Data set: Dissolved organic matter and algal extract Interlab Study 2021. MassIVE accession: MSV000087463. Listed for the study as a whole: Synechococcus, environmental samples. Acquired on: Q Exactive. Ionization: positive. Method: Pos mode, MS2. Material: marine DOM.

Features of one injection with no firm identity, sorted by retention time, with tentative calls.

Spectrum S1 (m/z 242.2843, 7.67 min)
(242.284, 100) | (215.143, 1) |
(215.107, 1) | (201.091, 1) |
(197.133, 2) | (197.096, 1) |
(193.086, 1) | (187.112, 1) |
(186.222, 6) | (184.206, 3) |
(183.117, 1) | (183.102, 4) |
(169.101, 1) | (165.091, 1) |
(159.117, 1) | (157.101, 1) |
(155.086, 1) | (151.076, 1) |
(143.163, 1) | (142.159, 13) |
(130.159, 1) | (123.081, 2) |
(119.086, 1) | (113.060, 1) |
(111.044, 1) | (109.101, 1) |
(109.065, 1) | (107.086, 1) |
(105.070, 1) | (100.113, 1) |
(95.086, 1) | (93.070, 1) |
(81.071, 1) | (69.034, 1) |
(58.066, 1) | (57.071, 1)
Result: [M]+ of C16H36N; a weak lead is Tetrabutylammonium, CCCC[N+](CCCC)(CCCC)CCCC or something close to it.
Chance of each structure for C16H36N [M]+: Tetrabutylammonium, CCCC[N+](CCCC)(CCCC)CCCC 0.18; none of these 0.82
Peaks: m/z 57.071 C4H9+; m/z 58.066 C3H8N+; m/z 100.113 C6H14N+; m/z 130.159 C8H20N+; m/z 142.159 C9H20N+; m/z 184.206 C12H26N+ (loss of C4H10); m/z 186.222 C12H28N+ (loss of C4H8); m/z 242.284 precursor

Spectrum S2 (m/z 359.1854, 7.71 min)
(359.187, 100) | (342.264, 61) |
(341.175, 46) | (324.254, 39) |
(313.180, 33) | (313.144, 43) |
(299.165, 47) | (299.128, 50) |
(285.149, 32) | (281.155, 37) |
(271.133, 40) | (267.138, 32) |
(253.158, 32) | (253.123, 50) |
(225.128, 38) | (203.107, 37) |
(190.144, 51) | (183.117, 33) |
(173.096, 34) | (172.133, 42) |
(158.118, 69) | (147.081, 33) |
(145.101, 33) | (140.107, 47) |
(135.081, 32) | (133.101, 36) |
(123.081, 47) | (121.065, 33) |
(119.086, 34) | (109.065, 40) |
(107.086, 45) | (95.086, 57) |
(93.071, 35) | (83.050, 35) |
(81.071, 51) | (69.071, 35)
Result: Ion formula C21H27O5+; adduct and structure open.
Peaks: m/z 69.071 C5H9+; m/z 81.071 C6H9+; m/z 83.050 C5H7O+; m/z 93.071 C7H9+; m/z 95.086 C7H11+; m/z 107.086 C8H11+; m/z 109.065 C7H9O+; m/z 119.086 C9H11+; m/z 121.065 C8H9O+; m/z 135.081 C9H11O+; m/z 145.101 C11H13+; m/z 147.081 C10H11O+; m/z 173.096 C12H13O+; m/z 183.117 C14H15+; m/z 203.107 C13H15O2+; m/z 225.128 C16H17O+; m/z 253.123 C17H17O2+; m/z 253.158 C18H21O+; m/z 267.138 C18H19O2+ (loss of C3H8O3); m/z 271.133 C17H19O3+ (loss of C4H8O2); m/z 281.155 C19H21O2+ (loss of C2H6O3); m/z 285.149 C18H21O3+ (loss of C3H6O2); m/z 299.128 C18H19O4+ (loss of C3H8O); m/z 299.165 C19H23O3+ (loss of C2H4O2); m/z 313.144 C19H21O4+ (loss of C2H6O); m/z 313.180 C20H25O3+ (loss of CH2O2); m/z 341.175 C21H25O4+ (loss of H2O); m/z 359.187 precursor

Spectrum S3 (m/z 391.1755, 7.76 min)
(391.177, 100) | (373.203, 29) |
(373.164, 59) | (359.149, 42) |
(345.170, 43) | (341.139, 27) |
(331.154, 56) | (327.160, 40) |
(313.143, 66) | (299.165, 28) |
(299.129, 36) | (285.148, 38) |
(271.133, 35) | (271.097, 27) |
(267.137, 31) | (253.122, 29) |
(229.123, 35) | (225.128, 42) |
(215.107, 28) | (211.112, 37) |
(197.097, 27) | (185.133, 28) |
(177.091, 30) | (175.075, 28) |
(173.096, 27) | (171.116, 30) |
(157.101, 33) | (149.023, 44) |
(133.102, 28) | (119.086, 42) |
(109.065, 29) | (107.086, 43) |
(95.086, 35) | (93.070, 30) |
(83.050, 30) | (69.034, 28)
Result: [M+H]+ of C21H26O7; best candidate, uncertain: Salvinorin B, COC(=O)C1CC(O)C(=O)C2C1(C)CCC1C(=O)OC(c3ccoc3)CC12C.
Chance of each structure for C21H26O7 [M+H]+: Salvinorin B, COC(=O)C1CC(O)C(=O)C2C1(C)CCC1C(=O)OC(c3ccoc3)CC12C 0.53; COC1C(=O)C=C(C)C2CC3OC(=O)CC4C(C)C(=O)C5(O)OCC34C5C21C 0.09; C=C1CC23CC1(O)CCC2C12C=COC(O1)C(C)(C(=O)OC)C2C3C(=O)OC 0.03; none of these 0.35
Peaks: m/z 69.034 C4H5O+; m/z 83.050 C5H7O+; m/z 93.070 C7H9+; m/z 95.086 C7H11+; m/z 107.086 C8H11+; m/z 109.065 C7H9O+; m/z 119.086 C9H11+; m/z 149.023 C8H5O3+; m/z 157.101 C12H13+; m/z 173.096 C12H13O+; m/z 175.075 C11H11O2+; m/z 177.091 C11H13O2+; m/z 185.133 C14H17+; m/z 197.097 C14H13O+; m/z 211.112 C15H15O+; m/z 215.107 C14H15O2+; m/z 225.128 C16H17O+; m/z 229.123 C15H17O2+; m/z 253.122 C17H17O2+; m/z 271.097 C16H15O4+; m/z 271.133 C17H19O3+; m/z 285.148 C18H21O3+; m/z 299.129 C18H19O4+ (loss of C3H8O3); m/z 299.165 C19H23O3+ (loss of C2H4O4); m/z 313.143 C19H21O4+ (loss of C2H6O3); m/z 327.160 C20H23O4+ (loss of CH2O2 + H2O); m/z 331.154 C19H23O5+ (loss of C2H4O2); m/z 341.139 C20H21O5+ (loss of CH6O2); m/z 345.170 C20H25O5+ (loss of CH2O2); m/z 359.149 C20H23O6+ (loss of CH4O); m/z 373.164 C21H25O6+ (loss of H2O); m/z 391.177 precursor

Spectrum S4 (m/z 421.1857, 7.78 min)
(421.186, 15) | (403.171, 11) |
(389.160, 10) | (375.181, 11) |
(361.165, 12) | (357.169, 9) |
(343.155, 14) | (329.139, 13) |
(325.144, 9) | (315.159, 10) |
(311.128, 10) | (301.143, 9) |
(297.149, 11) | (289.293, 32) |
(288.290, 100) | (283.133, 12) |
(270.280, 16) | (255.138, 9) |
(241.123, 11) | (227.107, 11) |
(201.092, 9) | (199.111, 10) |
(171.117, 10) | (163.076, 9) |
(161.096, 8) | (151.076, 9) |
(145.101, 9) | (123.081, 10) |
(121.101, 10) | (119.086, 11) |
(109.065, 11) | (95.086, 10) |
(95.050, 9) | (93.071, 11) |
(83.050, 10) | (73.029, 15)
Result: Ion C22H29O8+, likely [M+H]+ of C22H28O8; structure open.
Peaks: m/z 73.029 C3H5O2+; m/z 83.050 C5H7O+; m/z 93.071 C7H9+; m/z 95.050 C6H7O+; m/z 95.086 C7H11+; m/z 109.065 C7H9O+; m/z 119.086 C9H11+; m/z 145.101 C11H13+; m/z 151.076 C9H11O2+; m/z 161.096 C11H13O+; m/z 163.076 C10H11O2+; m/z 171.117 C13H15+; m/z 199.111 C14H15O+; m/z 201.092 C13H13O2+; m/z 227.107 C15H15O2+; m/z 241.123 C16H17O2+; m/z 255.138 C17H19O2+; m/z 283.133 C18H19O3+; m/z 297.149 C19H21O3+; m/z 301.143 C18H21O4+; m/z 311.128 C19H19O4+; m/z 315.159 C19H23O4+; m/z 325.144 C20H21O4+ (loss of C2H8O4); m/z 329.139 C19H21O5+ (loss of C3H8O3); m/z 343.155 C20H23O5+ (loss of C2H6O3); m/z 357.169 C21H25O5+ (loss of CH2O2 + H2O); m/z 361.165 C20H25O6+ (loss of C2H4O2); m/z 375.181 C21H27O6+ (loss of CH2O2); m/z 389.160 C21H25O7+ (loss of CH4O); m/z 421.186 precursor

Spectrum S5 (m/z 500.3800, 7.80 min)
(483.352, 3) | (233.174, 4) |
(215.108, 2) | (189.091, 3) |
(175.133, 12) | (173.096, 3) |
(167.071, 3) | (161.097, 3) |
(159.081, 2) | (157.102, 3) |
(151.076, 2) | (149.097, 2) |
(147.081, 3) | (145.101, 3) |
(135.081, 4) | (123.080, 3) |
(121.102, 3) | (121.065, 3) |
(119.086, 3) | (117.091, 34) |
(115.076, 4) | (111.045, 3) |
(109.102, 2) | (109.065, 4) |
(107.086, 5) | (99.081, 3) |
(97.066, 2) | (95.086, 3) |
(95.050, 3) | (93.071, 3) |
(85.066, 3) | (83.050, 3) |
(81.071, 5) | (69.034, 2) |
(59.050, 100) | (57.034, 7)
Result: [M+NH4]+ of C24H50O9; best candidate, uncertain: PPG (8), CC(O)COC(C)COC(C)COC(C)COC(C)COC(C)COC(C)COC(C)CO.
Chance of each structure for C24H50O9 [M+NH4]+: PPG (8), CC(O)COC(C)COC(C)COC(C)COC(C)COC(C)COC(C)COC(C)CO 0.56; CC(O)COC(C)COC(C)COC(C)COCC(C)OCC(C)OCC(C)OCC(C)O 0.08; none of these 0.36
Peaks: m/z 57.034 C3H5O+; m/z 59.050 C3H7O+; m/z 81.071 C6H9+; m/z 107.086 C8H11+; m/z 117.091 C6H13O2+; m/z 175.133 C9H19O3+

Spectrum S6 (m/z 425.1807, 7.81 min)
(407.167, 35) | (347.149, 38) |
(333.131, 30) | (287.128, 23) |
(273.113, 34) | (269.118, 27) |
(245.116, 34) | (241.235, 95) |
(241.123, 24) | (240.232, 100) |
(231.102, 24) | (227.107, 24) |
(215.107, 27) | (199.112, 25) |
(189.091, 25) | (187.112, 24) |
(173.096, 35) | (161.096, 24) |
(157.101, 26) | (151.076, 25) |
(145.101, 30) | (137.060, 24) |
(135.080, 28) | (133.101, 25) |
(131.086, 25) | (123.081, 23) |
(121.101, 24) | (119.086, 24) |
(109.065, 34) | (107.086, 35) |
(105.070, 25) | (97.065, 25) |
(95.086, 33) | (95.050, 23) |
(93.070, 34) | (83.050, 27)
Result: Ion C21H29O9+, likely [M+H]+ of C21H28O9; structure open.
Peaks: m/z 83.050 C5H7O+; m/z 93.070 C7H9+; m/z 95.050 C6H7O+; m/z 95.086 C7H11+; m/z 97.065 C6H9O+; m/z 105.070 C8H9+; m/z 107.086 C8H11+; m/z 109.065 C7H9O+; m/z 119.086 C9H11+; m/z 131.086 C10H11+; m/z 135.080 C9H11O+; m/z 137.060 C8H9O2+; m/z 145.101 C11H13+; m/z 151.076 C9H11O2+; m/z 157.101 C12H13+; m/z 161.096 C11H13O+; m/z 173.096 C12H13O+; m/z 187.112 C13H15O+; m/z 189.091 C12H13O2+; m/z 199.112 C14H15O+; m/z 215.107 C14H15O2+; m/z 227.107 C15H15O2+; m/z 231.102 C14H15O3+; m/z 241.123 C16H17O2+; m/z 273.113 C16H17O4+; m/z 287.128 C17H19O4+; m/z 347.149 C19H23O6+ (loss of C2H6O3)

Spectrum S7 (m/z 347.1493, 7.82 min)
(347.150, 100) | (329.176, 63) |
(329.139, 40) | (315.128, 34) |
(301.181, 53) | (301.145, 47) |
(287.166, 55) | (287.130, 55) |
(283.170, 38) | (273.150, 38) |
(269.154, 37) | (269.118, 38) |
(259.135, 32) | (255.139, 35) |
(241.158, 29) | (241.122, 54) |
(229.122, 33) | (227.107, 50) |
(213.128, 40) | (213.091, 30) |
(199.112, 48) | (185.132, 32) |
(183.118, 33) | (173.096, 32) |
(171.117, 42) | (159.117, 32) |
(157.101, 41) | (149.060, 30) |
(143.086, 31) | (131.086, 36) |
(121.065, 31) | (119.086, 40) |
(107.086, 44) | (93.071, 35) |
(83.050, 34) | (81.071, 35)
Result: Ion formula C19H23O6+; adduct and structure open.
Peaks: m/z 81.071 C6H9+; m/z 83.050 C5H7O+; m/z 93.071 C7H9+; m/z 107.086 C8H11+; m/z 119.086 C9H11+; m/z 121.065 C8H9O+; m/z 131.086 C10H11+; m/z 143.086 C11H11+; m/z 149.060 C9H9O2+; m/z 157.101 C12H13+; m/z 159.117 C12H15+; m/z 171.117 C13H15+; m/z 173.096 C12H13O+; m/z 183.118 C14H15+; m/z 199.112 C14H15O+; m/z 213.091 C14H13O2+; m/z 213.128 C15H17O+; m/z 227.107 C15H15O2+; m/z 229.122 C15H17O2+; m/z 241.122 C16H17O2+; m/z 255.139 C17H19O2+ (loss of C2H4O4); m/z 259.135 C16H19O3+ (loss of C3H4O3); m/z 269.118 C17H17O3+ (loss of C2H6O3); m/z 269.154 C18H21O2+ (loss of CH2O4); m/z 273.150 C17H21O3+ (loss of C2H2O3); m/z 287.130 C17H19O4+ (loss of C2H4O2); m/z 301.145 C18H21O4+ (loss of CH2O2); m/z 329.139 C19H21O5+ (loss of H2O); m/z 347.150 precursor

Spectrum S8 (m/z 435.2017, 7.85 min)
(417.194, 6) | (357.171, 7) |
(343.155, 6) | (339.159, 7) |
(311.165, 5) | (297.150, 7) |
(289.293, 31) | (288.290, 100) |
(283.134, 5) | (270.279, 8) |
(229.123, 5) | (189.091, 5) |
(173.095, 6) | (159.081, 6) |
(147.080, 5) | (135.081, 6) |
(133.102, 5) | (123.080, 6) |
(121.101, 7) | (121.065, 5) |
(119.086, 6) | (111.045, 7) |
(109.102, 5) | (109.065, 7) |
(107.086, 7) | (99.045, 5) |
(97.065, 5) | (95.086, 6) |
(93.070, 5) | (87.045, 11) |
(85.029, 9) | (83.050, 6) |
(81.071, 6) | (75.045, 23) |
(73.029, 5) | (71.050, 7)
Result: Ion C23H31O8+, likely [M+H]+ of C23H30O8; structure open. Some main peaks are unassigned, so the spectrum may be mixed.

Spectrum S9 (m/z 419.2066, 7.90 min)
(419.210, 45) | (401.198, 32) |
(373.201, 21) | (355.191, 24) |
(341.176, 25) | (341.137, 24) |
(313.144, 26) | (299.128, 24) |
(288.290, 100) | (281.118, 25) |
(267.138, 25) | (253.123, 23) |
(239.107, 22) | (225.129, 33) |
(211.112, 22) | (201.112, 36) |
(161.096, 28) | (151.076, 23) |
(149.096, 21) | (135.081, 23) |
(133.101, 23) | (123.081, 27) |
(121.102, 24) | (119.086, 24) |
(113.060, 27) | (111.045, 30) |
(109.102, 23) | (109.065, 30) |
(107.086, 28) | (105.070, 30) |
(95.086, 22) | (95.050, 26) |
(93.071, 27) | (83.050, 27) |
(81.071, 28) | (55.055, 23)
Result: Ion formula C23H31O7+; adduct and structure open.
Peaks: m/z 55.055 C4H7+; m/z 81.071 C6H9+; m/z 83.050 C5H7O+; m/z 93.071 C7H9+; m/z 95.050 C6H7O+; m/z 95.086 C7H11+; m/z 105.070 C8H9+; m/z 107.086 C8H11+; m/z 109.065 C7H9O+; m/z 109.102 C8H13+; m/z 111.045 C6H7O2+; m/z 113.060 C6H9O2+; m/z 119.086 C9H11+; m/z 135.081 C9H11O+; m/z 149.096 C10H13O+; m/z 151.076 C9H11O2+; m/z 161.096 C11H13O+; m/z 201.112 C10H17O4+; m/z 211.112 C15H15O+; m/z 225.129 C16H17O+; m/z 239.107 C16H15O2+; m/z 253.123 C17H17O2+; m/z 267.138 C18H19O2+; m/z 299.128 C18H19O4+; m/z 313.144 C19H21O4+; m/z 341.176 C21H25O4+ (loss of C2H6O3); m/z 355.191 C22H27O4+ (loss of CH2O2 + H2O); m/z 373.201 C22H29O5+ (loss of CH2O2); m/z 401.198 C23H29O6+ (loss of H2O); m/z 419.210 precursor

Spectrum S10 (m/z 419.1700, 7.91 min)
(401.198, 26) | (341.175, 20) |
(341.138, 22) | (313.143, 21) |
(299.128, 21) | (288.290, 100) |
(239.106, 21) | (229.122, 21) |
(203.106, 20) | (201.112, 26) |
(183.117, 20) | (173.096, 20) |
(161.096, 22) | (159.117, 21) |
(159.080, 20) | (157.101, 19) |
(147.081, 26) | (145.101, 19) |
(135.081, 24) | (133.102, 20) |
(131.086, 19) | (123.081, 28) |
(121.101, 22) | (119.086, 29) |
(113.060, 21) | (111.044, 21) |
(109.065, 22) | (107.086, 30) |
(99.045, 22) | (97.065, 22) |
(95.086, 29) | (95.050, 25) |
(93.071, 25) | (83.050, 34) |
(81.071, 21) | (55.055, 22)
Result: Ion C22H27O8+, likely [M+H]+ of C22H26O8; structure open.
Peaks: m/z 55.055 C4H7+; m/z 81.071 C6H9+; m/z 83.050 C5H7O+; m/z 93.071 C7H9+; m/z 95.050 C6H7O+; m/z 95.086 C7H11+; m/z 97.065 C6H9O+; m/z 99.045 C5H7O2+; m/z 107.086 C8H11+; m/z 109.065 C7H9O+; m/z 111.044 C6H7O2+; m/z 113.060 C6H9O2+; m/z 119.086 C9H11+; m/z 131.086 C10H11+; m/z 135.081 C9H11O+; m/z 145.101 C11H13+; m/z 147.081 C10H11O+; m/z 157.101 C12H13+; m/z 159.080 C11H11O+; m/z 159.117 C12H15+; m/z 161.096 C11H13O+; m/z 173.096 C12H13O+; m/z 183.117 C14H15+; m/z 201.112 C10H17O4+; m/z 203.106 C13H15O2+; m/z 229.122 C15H17O2+; m/z 239.106 C16H15O2+; m/z 299.128 C18H19O4+; m/z 313.143 C19H21O4+; m/z 341.138 C20H21O5+ (loss of C2H6O3); m/z 341.175 C21H25O4+ (loss of CH2O4)

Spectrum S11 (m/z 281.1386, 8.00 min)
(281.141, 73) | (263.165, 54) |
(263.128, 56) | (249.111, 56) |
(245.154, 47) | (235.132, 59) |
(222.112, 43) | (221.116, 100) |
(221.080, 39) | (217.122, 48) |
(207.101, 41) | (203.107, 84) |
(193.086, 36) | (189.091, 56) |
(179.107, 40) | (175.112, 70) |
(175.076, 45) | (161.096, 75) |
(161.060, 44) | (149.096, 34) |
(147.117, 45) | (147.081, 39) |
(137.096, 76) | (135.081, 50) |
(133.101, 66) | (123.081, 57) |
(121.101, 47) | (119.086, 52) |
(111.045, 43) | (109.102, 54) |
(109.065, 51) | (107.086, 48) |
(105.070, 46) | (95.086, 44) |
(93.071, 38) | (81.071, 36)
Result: Ion C15H21O5+, likely [M+H]+ of C15H20O5; structure open.
Peaks: m/z 81.071 C6H9+; m/z 93.071 C7H9+; m/z 95.086 C7H11+; m/z 105.070 C8H9+; m/z 107.086 C8H11+; m/z 109.065 C7H9O+; m/z 109.102 C8H13+; m/z 111.045 C6H7O2+; m/z 119.086 C9H11+; m/z 135.081 C9H11O+; m/z 137.096 C9H13O+; m/z 147.081 C10H11O+; m/z 147.117 C11H15+; m/z 149.096 C10H13O+; m/z 161.060 C10H9O2+; m/z 161.096 C11H13O+; m/z 175.076 C11H11O2+; m/z 175.112 C12H15O+; m/z 179.107 C11H15O2+; m/z 189.091 C12H13O2+ (loss of C3H8O3); m/z 193.086 C11H13O3+ (loss of C4H8O2); m/z 203.107 C13H15O2+ (loss of C2H6O3); m/z 217.122 C14H17O2+ (loss of CH2O2 + H2O); m/z 263.128 C15H19O4+ (loss of H2O); m/z 281.141 precursor

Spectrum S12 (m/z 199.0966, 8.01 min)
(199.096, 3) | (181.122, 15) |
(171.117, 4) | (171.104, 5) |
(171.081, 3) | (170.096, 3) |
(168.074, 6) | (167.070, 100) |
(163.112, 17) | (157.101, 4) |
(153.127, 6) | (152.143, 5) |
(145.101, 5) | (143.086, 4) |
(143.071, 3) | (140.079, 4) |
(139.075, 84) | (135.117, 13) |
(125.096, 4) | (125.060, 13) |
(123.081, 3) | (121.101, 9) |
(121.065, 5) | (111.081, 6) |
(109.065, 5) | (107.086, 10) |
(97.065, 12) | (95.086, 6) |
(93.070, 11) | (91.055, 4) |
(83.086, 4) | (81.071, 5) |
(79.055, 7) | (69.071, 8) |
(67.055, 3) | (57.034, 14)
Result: Ion C10H15O4+, likely [M+H]+ of C10H14O4; structure open.
Peaks: m/z 57.034 C3H5O+; m/z 69.071 C5H9+; m/z 79.055 C6H7+; m/z 81.071 C6H9+; m/z 91.055 C7H7+; m/z 93.070 C7H9+; m/z 95.086 C7H11+; m/z 97.065 C6H9O+; m/z 107.086 C8H11+ (loss of C2H4O4); m/z 109.065 C7H9O+ (loss of C3H6O3); m/z 111.081 C7H11O+ (loss of C3H4O3); m/z 121.065 C8H9O+ (loss of C2H6O3); m/z 125.060 C7H9O2+ (loss of C3H6O2); m/z 139.075 C8H11O2+ (loss of C2H4O2); m/z 167.070 C9H11O3+ (loss of CH4O); m/z 199.096 precursor

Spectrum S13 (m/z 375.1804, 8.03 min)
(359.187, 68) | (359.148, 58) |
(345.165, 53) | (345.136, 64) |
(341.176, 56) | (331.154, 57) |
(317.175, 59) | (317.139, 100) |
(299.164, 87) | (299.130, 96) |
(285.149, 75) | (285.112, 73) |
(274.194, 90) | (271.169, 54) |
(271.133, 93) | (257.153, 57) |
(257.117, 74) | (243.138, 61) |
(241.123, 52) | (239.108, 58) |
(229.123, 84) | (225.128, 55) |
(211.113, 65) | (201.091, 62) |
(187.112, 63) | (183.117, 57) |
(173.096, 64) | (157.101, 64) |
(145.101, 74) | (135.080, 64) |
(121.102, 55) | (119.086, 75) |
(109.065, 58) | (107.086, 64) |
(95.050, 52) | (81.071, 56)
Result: Tentative composition C21H27O6+.
Peaks: m/z 81.071 C6H9+; m/z 95.050 C6H7O+; m/z 107.086 C8H11+; m/z 109.065 C7H9O+; m/z 119.086 C9H11+; m/z 135.080 C9H11O+; m/z 145.101 C11H13+; m/z 157.101 C12H13+; m/z 173.096 C12H13O+; m/z 183.117 C14H15+; m/z 187.112 C13H15O+; m/z 201.091 C13H13O2+; m/z 211.113 C15H15O+; m/z 225.128 C16H17O+; m/z 229.123 C15H17O2+; m/z 239.108 C16H15O2+; m/z 241.123 C16H17O2+; m/z 243.138 C16H19O2+; m/z 257.117 C16H17O3+; m/z 257.153 C17H21O2+; m/z 271.133 C17H19O3+; m/z 271.169 C18H23O2+; m/z 274.194 C18H26O2+•; m/z 285.112 C17H17O4+ (loss of C4H10O2); m/z 285.149 C18H21O3+ (loss of C3H6O3); m/z 299.130 C18H19O4+ (loss of C3H8O2); m/z 299.164 C19H23O3+ (loss of C2H4O3); m/z 317.139 C18H21O5+ (loss of C3H6O); m/z 317.175 C19H25O4+ (loss of C2H2O2); m/z 331.154 C19H23O5+ (loss of C2H4O); m/z 345.136 C19H21O6+ (loss of C2H6)

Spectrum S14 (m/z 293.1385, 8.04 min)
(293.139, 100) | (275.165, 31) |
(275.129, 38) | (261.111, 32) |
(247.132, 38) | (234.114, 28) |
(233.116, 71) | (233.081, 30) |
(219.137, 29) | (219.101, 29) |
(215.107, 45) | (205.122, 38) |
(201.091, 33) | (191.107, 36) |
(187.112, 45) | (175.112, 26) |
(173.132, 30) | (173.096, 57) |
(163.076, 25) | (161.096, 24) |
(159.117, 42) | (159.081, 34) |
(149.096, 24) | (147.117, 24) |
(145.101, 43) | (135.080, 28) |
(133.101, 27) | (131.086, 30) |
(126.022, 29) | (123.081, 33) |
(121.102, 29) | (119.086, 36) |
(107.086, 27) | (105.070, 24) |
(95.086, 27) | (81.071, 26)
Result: Ion formula C16H21O5+; adduct and structure open.
Peaks: m/z 81.071 C6H9+; m/z 95.086 C7H11+; m/z 105.070 C8H9+; m/z 107.086 C8H11+; m/z 119.086 C9H11+; m/z 131.086 C10H11+; m/z 135.080 C9H11O+; m/z 145.101 C11H13+; m/z 147.117 C11H15+; m/z 149.096 C10H13O+; m/z 159.081 C11H11O+; m/z 159.117 C12H15+; m/z 161.096 C11H13O+; m/z 163.076 C10H11O2+; m/z 173.096 C12H13O+; m/z 173.132 C13H17+; m/z 175.112 C12H15O+; m/z 187.112 C13H15O+; m/z 191.107 C12H15O2+; m/z 201.091 C13H13O2+ (loss of C3H8O3); m/z 205.122 C13H17O2+ (loss of C3H4O3); m/z 215.107 C14H15O2+ (loss of C2H6O3); m/z 233.081 C13H13O4+ (loss of C3H8O); m/z 275.129 C16H19O4+ (loss of H2O); m/z 293.139 precursor

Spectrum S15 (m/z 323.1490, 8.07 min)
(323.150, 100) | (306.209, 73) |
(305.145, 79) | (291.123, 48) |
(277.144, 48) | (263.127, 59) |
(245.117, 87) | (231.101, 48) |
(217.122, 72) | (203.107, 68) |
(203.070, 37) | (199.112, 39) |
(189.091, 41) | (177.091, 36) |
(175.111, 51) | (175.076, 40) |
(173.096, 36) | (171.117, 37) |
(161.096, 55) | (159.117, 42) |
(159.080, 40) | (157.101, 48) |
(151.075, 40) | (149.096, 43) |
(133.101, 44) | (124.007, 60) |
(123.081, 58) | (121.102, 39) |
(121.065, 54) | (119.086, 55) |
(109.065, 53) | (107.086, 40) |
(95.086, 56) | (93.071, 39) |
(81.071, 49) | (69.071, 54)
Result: Ion C17H23O6+, likely [M+H]+ of C17H22O6; structure open.
Peaks: m/z 69.071 C5H9+; m/z 81.071 C6H9+; m/z 93.071 C7H9+; m/z 95.086 C7H11+; m/z 107.086 C8H11+; m/z 109.065 C7H9O+; m/z 119.086 C9H11+; m/z 121.065 C8H9O+; m/z 149.096 C10H13O+; m/z 151.075 C9H11O2+; m/z 157.101 C12H13+; m/z 159.080 C11H11O+; m/z 159.117 C12H15+; m/z 161.096 C11H13O+; m/z 171.117 C13H15+; m/z 173.096 C12H13O+; m/z 175.076 C11H11O2+; m/z 175.111 C12H15O+; m/z 177.091 C11H13O2+; m/z 189.091 C12H13O2+; m/z 199.112 C14H15O+; m/z 203.070 C12H11O3+; m/z 203.107 C13H15O2+; m/z 217.122 C14H17O2+; m/z 245.117 C15H17O3+ (loss of C2H6O3); m/z 277.144 C16H21O4+ (loss of CH2O2); m/z 291.123 C16H19O5+ (loss of CH4O); m/z 323.150 precursor
